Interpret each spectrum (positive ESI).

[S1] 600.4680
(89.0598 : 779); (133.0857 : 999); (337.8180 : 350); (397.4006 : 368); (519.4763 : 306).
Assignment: Tentatively Polidocanol, CCCCCCCCCCCCOCCOCCOCCOCCOCCOCCOCCOCCOCCO or a related isomer (C30H62O10, [M+NH4]+). Class: Organooxygen compounds. It comes off at 15.5 min. CE 30.
Structure candidates for C30H62O10 [M+NH4]+, most likely first: 0.32 Polidocanol, CCCCCCCCCCCCOCCOCCOCCOCCOCCOCCOCCOCCOCCO; 0.07 CCCCCCOCCOCCOCCOCCOCCOCCOCCOCCOCCOCCCCCC; 0.06 CCCCCCCOCCOCCOCCOCCOCCOCCOCCOCCOCCOCCCCC; 0.55 other
Fragment ions: 133.0857: C6H13O3+; 89.0598: C4H9O2+

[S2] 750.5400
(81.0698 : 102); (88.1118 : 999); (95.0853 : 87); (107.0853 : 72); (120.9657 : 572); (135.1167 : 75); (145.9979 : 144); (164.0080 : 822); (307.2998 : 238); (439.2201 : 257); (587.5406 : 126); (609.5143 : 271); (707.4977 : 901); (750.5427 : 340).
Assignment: Ion C41H78NNaO7P+, likely [M+Na]+ of C41H78NO7P; structure open. Class: Glycerophospholipids. It comes off at 15.6 min. CE 30.
Fragment ions: 750.5427: C41H78NNaO7P+ precursor; 707.4977: C39H73NaO7P+; 439.2201: C21H37NaO6P+; 307.2998: C21H39O+; 164.0080: C2H8NNaO4P+; 145.9979: C2H6NNaO3P+; 135.1167: C10H15+; 107.0853: C8H11+; 95.0853: C7H11+; 88.1118: C5H14N+; 81.0698: C6H9+

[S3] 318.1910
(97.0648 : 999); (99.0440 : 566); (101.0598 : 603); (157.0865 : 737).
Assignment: Tentative composition C15H28NO6+. It comes off at 15.6 min. CE 30.
Fragment ions: 157.0865: C8H13O3+; 101.0598: C5H9O2+; 99.0440: C5H7O2+; 97.0648: C6H9O+

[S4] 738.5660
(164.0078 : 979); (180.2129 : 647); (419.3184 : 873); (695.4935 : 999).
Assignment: The ion is C46H76NO6+. This scan alone may not settle the call. Much of the strong signal is not assigned to this ion. It comes off at 15.6 min. CE 30.

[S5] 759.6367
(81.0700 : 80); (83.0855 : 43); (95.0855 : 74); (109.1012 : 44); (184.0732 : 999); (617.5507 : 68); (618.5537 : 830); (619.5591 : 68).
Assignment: Probably SM 38:1;O2, C43H87N2O6P, as [M+H]+. The spectrum may be mixed. It comes off at 15.6 min. CE 30.
Fragment ions: 184.0732: C5H15NO4P+; 109.1012: C8H13+; 95.0855: C7H11+; 83.0855: C6H11+; 81.0700: C6H9+

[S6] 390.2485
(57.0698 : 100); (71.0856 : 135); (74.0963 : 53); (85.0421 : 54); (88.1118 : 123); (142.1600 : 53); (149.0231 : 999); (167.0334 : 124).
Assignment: Tentative composition C19H36NO7+. This ion alone may not settle the call. It comes off at 15.6 min. CE 30.
Fragment ions: 167.0334: C8H7O4+; 149.0231: C8H5O3+; 88.1118: C5H14N+; 74.0963: C4H12N+; 71.0856: C5H11+; 57.0698: C4H9+

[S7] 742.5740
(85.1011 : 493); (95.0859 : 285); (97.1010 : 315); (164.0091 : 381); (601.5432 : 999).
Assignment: Probably PE 37:1, C42H82NO8P, as [M+H-H2O]+. It comes off at 15.6 min. CE 30.
Fragment ions: 601.5432: C39H71NO3+•; 97.1010: C7H13+; 95.0859: C7H11+; 85.1011: C6H13+

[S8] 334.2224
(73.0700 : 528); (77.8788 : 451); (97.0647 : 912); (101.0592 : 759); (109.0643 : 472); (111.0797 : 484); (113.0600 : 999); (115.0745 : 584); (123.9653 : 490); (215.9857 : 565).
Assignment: Tentative composition C16H32NO6+. The spectrum may be mixed. It comes off at 15.6 min. CE 30.
Structure candidates for C16H28O6 [M+NH4]+, most likely first: 0.16 CCCCOC1C(C2COC(C)(C)O2)OC2OC(C)(C)OC21; 0.84 other
Fragment ions: 115.0745: C6H11O2+; 113.0600: C6H9O2+; 111.0797: C7H11O+; 109.0643: C7H9O+; 101.0592: C5H9O2+; 97.0647: C6H9O+

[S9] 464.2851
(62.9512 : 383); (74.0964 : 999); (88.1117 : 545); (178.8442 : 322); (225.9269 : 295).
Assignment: Tentative composition C22H42NO9+. This ion alone may not settle the call. The spectrum may be mixed. It comes off at 15.6 min. CE 30.
Fragment ions: 88.1117: C5H14N+; 74.0964: C4H12N+

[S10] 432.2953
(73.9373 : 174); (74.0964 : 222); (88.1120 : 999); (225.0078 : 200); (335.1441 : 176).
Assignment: Tentative composition C22H42NO7+. This scan alone may not settle the call. The spectrum may be mixed. It comes off at 15.6 min. CE 30.
Fragment ions: 88.1120: C5H14N+; 74.0964: C4H12N+

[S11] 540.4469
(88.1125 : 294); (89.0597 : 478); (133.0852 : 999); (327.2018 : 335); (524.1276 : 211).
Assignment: Tentative composition C28H62NO8+. The spectrum may be mixed. It comes off at 15.6 min. CE 30.

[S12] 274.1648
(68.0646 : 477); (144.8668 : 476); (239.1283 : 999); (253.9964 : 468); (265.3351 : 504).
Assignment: The ion is C13H24NO5+. This scan alone may not settle the call. The spectrum may be mixed. It comes off at 15.6 min. CE 30.

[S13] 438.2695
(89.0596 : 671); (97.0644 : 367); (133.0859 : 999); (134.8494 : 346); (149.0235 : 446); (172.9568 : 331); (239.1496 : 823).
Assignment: Tentative composition C20H40NO9+. The call may need more than this one scan. The spectrum may be mixed. It comes off at 15.6 min. CE 30.
Fragment ions: 149.0235: C8H5O3+; 133.0859: C6H13O3+; 97.0644: C6H9O+; 89.0596: C4H9O2+

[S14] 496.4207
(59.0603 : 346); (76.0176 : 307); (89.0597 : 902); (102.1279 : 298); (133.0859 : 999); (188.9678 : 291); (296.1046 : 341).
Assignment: Tentative composition C26H58NO7+. The spectrum may be mixed. It comes off at 15.6 min. CE 30.

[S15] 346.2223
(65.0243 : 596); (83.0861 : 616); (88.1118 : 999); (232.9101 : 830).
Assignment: Tentative composition C17H32NO6+. It comes off at 15.6 min. CE 30.
Fragment ions: 88.1118: C5H14N+; 83.0861: C6H11+

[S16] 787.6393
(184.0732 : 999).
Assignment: Tentative composition C45H89NO7P+. It comes off at 15.6 min. CE 30.

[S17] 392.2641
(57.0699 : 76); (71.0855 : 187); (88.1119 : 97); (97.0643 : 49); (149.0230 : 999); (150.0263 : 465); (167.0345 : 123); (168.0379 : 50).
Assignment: Tentative composition C19H38NO7+. This ion alone may not settle the call. The spectrum may be mixed. It comes off at 15.6 min. CE 30.
Fragment ions: 167.0345: C8H7O4+; 149.0230: C8H5O3+; 97.0643: C6H9O+; 88.1119: C5H14N+; 71.0855: C5H11+; 57.0699: C4H9+

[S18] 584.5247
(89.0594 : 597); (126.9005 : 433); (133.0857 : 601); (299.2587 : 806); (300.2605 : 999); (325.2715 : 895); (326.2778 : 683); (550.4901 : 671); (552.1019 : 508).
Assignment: Tentative composition C35H70NO5+. It comes off at 15.6 min. CE 30.

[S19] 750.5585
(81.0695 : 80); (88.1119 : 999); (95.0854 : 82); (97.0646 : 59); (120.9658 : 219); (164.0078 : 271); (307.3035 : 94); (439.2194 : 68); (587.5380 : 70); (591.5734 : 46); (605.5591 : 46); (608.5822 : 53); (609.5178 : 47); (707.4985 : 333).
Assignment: Small ions: 97.0646 C6H9O+, 95.0854 C7H11+, 88.1119 C5H14N+, 81.0695 C6H9+. No formula scored well. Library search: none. The spectrum may be mixed. It comes off at 15.6 min. CE 30.

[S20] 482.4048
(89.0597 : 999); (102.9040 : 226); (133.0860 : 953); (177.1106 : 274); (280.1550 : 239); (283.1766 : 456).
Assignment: Ion C25H56NO7+, likely [M+NH4]+ of C25H52O7; structure open. Class: Organooxygen compounds. This scan alone may not settle the call. It comes off at 15.6 min. CE 30.
Structure candidates for C25H52O7 [M+NH4]+, most likely first: 0.30 CCCCCCCCCCCCCOCCOCCOCCOCCOCCOCCO; 0.04 CCCCCCCCCCCC(C)OCCOCCOCCOCCOCCOCCO (in silico); 0.03 CC(C)CCCCCCCCCCOCCOCCOCCOCCOCCOCCO; 0.63 other

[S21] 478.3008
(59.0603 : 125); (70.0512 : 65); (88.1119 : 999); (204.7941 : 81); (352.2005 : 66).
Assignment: Small ions: 88.1119 C5H14N+, 59.0603 C2H7N2+. No formula scored well. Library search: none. The spectrum may be mixed. It comes off at 15.6 min. CE 30.

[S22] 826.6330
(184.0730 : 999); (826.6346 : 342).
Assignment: Tentative composition C47H89NO8P+. It comes off at 15.6 min. CE 30.
Fragment ions: 826.6346: C47H89NO8P+ precursor; 184.0730: C5H15NO4P+

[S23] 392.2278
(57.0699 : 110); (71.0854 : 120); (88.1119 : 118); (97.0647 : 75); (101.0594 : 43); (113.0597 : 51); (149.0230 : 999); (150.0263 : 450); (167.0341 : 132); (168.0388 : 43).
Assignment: Tentative composition C18H34NO8+. The call may need more than this one scan. The spectrum may be mixed. It comes off at 15.6 min. CE 30.
Fragment ions: 167.0341: C8H7O4+; 149.0230: C8H5O3+; 113.0597: C6H9O2+; 101.0594: C5H9O2+; 97.0647: C6H9O+; 71.0854: C5H11+; 57.0699: C4H9+

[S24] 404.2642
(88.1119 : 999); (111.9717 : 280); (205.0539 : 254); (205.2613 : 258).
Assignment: Tentative composition C20H38NO7+. This scan alone may not settle the call. It comes off at 15.6 min. CE 30.
Fragment ions: 88.1119: C5H14N+

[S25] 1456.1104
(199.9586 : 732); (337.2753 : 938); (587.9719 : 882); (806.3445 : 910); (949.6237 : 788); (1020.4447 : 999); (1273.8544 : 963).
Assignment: Tentative composition C82H157N2O14P2+. This ion alone may not settle the call. Much of the strong signal is not assigned to this ion. It comes off at 15.6 min. CE 30.

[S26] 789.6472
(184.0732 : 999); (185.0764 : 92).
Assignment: Tentative composition C44H90N2O7P+. The spectrum may be mixed. It comes off at 15.6 min. CE 30.
Fragment ions: 184.0732: C5H15NO4P+

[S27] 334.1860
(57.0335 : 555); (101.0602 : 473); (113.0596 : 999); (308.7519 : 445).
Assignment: Tentative composition C15H28NO7+. This scan alone may not settle the call. It comes off at 15.6 min. CE 30.
Fragment ions: 113.0596: C6H9O2+; 101.0602: C5H9O2+; 57.0335: C3H5O+

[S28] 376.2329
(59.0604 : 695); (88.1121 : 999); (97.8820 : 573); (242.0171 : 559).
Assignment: Tentative composition C18H34NO7+. This scan alone may not settle the call. Much of the strong signal is not assigned to this ion. It comes off at 15.6 min. CE 30.

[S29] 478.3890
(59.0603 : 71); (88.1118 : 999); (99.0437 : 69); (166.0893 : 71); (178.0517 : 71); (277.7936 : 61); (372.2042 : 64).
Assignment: The ion is C29H52NO4+. This scan alone may not settle the call. The spectrum may be mixed. It comes off at 15.6 min. CE 30.
Fragment ions: 99.0437: C5H7O2+; 88.1118: C5H14N+

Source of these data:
Sample origin: Caenorhabditis elegans
MS platform: Thermo Orbitrap ID-X Tribrid
Run details: time: day 1 adult; genotype: wild type; medium: NGM plates with OP50, 51 mM NaCl; method: positive mode lipidomics, C18; material: whole worms (day 1 adults); sample source: C.Elegans tissue
Data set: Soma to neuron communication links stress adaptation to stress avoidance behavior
